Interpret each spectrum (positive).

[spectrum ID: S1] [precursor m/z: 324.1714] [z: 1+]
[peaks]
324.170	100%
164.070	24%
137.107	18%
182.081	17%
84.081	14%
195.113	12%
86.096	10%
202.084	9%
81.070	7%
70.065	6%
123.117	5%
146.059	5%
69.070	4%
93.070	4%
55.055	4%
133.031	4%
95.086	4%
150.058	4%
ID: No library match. Formula: undetermined. By mass alone: 137.107 C8H13N2+, 123.117 C9H15+, 95.086 C7H11+, 93.070 C7H9+, 86.096 C5H12N+, 84.081 C5H10N+, 81.070 C6H9+, 70.065 C4H8N+, 69.070 C5H9+, 55.055 C4H7+. Possible markers: 86.096 (leucine or isoleucine immonium), 84.081 (lysine or pipecolate immonium), 70.065 (proline immonium). It comes off at 2.6 min.

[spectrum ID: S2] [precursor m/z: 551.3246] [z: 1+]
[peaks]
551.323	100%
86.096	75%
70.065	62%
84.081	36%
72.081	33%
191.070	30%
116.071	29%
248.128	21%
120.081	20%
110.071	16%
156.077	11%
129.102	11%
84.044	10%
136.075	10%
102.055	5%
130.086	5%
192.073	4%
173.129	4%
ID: C31H43N4O5+; most likely C31H42N4O5 as [M+H]+. No structure assigned. This scan alone may not settle the call. It comes off at 2.7 min.
Peaks: 70.065: C4H8N+; 72.081: C4H10N+; 84.044: C4H6NO+; 84.081: C5H10N+; 86.096: C5H12N+; 102.055: C4H8NO2+; 110.071: C5H8N3+; 116.071: C5H10NO2+; 120.081: C8H10N+; 129.102: C6H13N2O+; 136.075: C8H10NO+; 156.077: C6H10N3O2+; 173.129: C8H17N2O2+; 191.070: C11H11O3+; 248.128: C14H18NO3+; 551.323: C31H43N4O5+ precursor

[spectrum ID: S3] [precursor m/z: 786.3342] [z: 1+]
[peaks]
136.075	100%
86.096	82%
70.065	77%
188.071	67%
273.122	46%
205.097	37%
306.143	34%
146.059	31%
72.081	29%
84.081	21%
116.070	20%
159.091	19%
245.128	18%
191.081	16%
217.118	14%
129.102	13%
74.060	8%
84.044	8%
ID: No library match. Formula: undetermined. By mass alone: 159.091 C10H11N2+, 116.070 C5H10NO2+, 86.096 C5H12N+, 84.081 C5H10N+, 84.044 C4H6NO+, 74.060 C3H8NO+, 72.081 C4H10N+, 70.065 C4H8N+. Possible markers: 159.091 (tryptophan immonium), 86.096 (leucine or isoleucine immonium), 84.081 (lysine or pipecolate immonium). It comes off at 2.7 min.

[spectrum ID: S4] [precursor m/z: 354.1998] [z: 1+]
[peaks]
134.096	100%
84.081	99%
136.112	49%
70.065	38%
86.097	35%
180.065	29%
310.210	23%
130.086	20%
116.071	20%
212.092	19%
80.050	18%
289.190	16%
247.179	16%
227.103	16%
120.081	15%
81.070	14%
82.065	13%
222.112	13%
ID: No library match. Formula: undetermined. Losses from the precursor: CO2 to 310.210. By mass alone: 136.112 C9H14N+, 134.096 C9H12N+, 120.081 C8H10N+, 116.071 C5H10NO2+, 86.097 C5H12N+, 84.081 C5H10N+, 82.065 C5H8N+, 81.070 C6H9+, 80.050 C5H6N+, 70.065 C4H8N+. Possible markers: 120.081 (phenylalanine immonium), 86.097 (leucine or isoleucine immonium), 84.081 (lysine or pipecolate immonium). It comes off at 2.7 min.

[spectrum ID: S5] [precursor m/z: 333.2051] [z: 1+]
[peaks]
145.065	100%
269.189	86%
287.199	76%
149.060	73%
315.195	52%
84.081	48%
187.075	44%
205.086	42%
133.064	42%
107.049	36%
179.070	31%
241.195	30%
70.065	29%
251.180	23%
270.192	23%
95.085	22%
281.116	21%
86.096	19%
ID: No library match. Formula: undetermined. Losses from the precursor: H2O to 315.195, CH2O2 to 287.199, CH2O2 + H2O to 269.189. By mass alone: 95.085 C7H11+, 86.096 C5H12N+, 84.081 C5H10N+, 70.065 C4H8N+. Possible markers: 86.096 (leucine or isoleucine immonium), 84.081 (lysine or pipecolate immonium), 70.065 (proline immonium). It comes off at 2.7 min.

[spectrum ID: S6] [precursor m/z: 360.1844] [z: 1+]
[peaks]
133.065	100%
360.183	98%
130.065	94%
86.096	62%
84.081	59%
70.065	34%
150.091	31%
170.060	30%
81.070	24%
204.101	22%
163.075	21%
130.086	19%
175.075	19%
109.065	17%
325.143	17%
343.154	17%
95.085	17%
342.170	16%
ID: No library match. Ranked ion formulas (unconfirmed): C17H30NO5S+, score 0.16. By mass alone: 130.065 C9H8N+, 95.085 C7H11+, 86.096 C5H12N+, 84.081 C5H10N+, 81.070 C6H9+, 70.065 C4H8N+. Possible markers: 130.065 (indole methylene), 86.096 (leucine or isoleucine immonium), 84.081 (lysine or pipecolate immonium). It comes off at 2.7 min.

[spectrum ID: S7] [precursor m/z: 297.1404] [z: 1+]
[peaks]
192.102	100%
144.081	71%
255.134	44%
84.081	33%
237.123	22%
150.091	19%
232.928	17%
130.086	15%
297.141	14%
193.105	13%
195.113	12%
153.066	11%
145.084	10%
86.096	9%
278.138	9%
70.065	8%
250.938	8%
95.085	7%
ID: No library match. Formula: undetermined. By mass alone: 144.081 C10H10N+, 95.085 C7H11+, 86.096 C5H12N+, 84.081 C5H10N+, 70.065 C4H8N+. Possible markers: 84.081 (lysine or pipecolate immonium). It comes off at 2.7 min.

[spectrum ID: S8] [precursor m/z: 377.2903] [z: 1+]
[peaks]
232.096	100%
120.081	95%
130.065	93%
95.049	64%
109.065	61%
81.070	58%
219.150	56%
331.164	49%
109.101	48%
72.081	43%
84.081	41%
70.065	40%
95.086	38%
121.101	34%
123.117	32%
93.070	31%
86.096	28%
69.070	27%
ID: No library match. Formula: undetermined. By mass alone: 130.065 C9H8N+, 123.117 C9H15+, 121.101 C9H13+, 120.081 C8H10N+, 109.101 C8H13+, 95.086 C7H11+, 93.070 C7H9+, 86.096 C5H12N+, 84.081 C5H10N+, 81.070 C6H9+, 72.081 C4H10N+, 70.065 C4H8N+, 69.070 C5H9+. Possible markers: 130.065 (indole methylene), 120.081 (phenylalanine immonium), 86.096 (leucine or isoleucine immonium). It comes off at 2.7 min.

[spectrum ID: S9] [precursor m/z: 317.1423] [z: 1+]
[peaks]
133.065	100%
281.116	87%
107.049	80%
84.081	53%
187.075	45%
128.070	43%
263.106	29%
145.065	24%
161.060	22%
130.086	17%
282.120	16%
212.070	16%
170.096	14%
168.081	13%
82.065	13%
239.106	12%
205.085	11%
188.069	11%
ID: Reads as calcium adduct ion (CaC14H28NO2Cl+). It comes off at 2.7 min.

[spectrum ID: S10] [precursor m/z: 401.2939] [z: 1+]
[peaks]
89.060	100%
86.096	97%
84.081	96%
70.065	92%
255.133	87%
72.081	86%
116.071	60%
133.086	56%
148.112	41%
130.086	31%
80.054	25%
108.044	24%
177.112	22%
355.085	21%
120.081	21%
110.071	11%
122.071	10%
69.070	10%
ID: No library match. Formula: undetermined. By mass alone: 148.112 C10H14N+, 120.081 C8H10N+, 116.071 C5H10NO2+, 89.060 C4H9O2+, 86.096 C5H12N+, 84.081 C5H10N+, 72.081 C4H10N+, 70.065 C4H8N+, 69.070 C5H9+. Possible markers: 120.081 (phenylalanine immonium), 89.060 (polyethylene glycol unit), 86.096 (leucine or isoleucine immonium). It comes off at 2.8 min.

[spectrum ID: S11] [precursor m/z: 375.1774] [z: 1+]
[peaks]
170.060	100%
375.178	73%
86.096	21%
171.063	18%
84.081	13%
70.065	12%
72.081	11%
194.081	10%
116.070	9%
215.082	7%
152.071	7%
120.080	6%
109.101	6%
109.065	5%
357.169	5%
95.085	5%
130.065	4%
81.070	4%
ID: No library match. Formula: undetermined. By mass alone: 120.080 C8H10N+, 116.070 C5H10NO2+, 109.101 C8H13+, 86.096 C5H12N+, 84.081 C5H10N+, 72.081 C4H10N+, 70.065 C4H8N+. Possible markers: 86.096 (leucine or isoleucine immonium). It comes off at 2.8 min.

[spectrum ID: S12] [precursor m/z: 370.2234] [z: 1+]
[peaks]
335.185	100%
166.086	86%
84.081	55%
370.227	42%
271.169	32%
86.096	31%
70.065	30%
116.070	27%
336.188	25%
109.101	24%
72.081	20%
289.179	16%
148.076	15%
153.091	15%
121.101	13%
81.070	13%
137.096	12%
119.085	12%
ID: Tentative composition C19H32NO6+. This scan alone may not settle the call. It comes off at 2.8 min.
Peaks: 81.070: C6H9+; 109.101: C8H13+; 119.085: C9H11+; 121.101: C9H13+; 137.096: C9H13O+; 153.091: C9H13O2+; 166.086: C9H12NO2+; 271.169: C18H23O2+; 289.179: C18H25O3+; 335.185: C19H27O5+

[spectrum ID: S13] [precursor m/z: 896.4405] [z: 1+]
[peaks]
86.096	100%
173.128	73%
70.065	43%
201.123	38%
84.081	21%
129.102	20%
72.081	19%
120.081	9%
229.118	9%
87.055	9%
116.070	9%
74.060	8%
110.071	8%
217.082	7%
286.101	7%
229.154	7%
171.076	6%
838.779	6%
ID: Tentative composition C39H62N9O15+. It comes off at 2.8 min.
Peaks: 70.065: C4H8N+; 72.081: C4H10N+; 74.060: C3H8NO+; 84.081: C5H10N+; 86.096: C5H12N+; 87.055: C3H7N2O+; 110.071: C5H8N3+; 116.070: C5H10NO2+; 120.081: C8H10N+; 129.102: C6H13N2O+; 171.076: C7H11N2O3+; 173.128: C8H17N2O2+; 201.123: C9H17N2O3+; 229.154: C11H21N2O3+

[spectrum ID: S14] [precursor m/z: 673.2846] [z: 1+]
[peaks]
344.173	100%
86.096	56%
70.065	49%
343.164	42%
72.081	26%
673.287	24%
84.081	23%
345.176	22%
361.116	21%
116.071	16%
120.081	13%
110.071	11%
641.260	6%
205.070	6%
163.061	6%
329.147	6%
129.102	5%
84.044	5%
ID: Tentative composition C34H42N4NaO9+. This scan alone may not settle the call. It comes off at 2.9 min.
Peaks: 70.065: C4H8N+; 72.081: C4H10N+; 84.044: C4H6NO+; 84.081: C5H10N+; 86.096: C5H12N+; 110.071: C5H8N3+; 116.071: C5H10NO2+; 120.081: C8H10N+; 129.102: C6H13N2O+; 641.260: C33H38N4NaO8+; 673.287: C34H42N4NaO9+ precursor

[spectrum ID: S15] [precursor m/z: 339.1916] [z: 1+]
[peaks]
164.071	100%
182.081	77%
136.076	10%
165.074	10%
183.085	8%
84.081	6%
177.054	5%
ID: Tentative composition C20H28NaO3+. Another ion of the same compound would help confirm this. Much of the strong signal is not assigned to this ion. It comes off at 2.9 min.

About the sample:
Organism: Mus musculus
Mass spectrometer: Q Exactive
Method: C18 UHPLC, Q Exactive, positive mode
Strain: C57BL/6N
Material: feces
Dataset: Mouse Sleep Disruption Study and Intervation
Tags: Sleep Disruption
Accession: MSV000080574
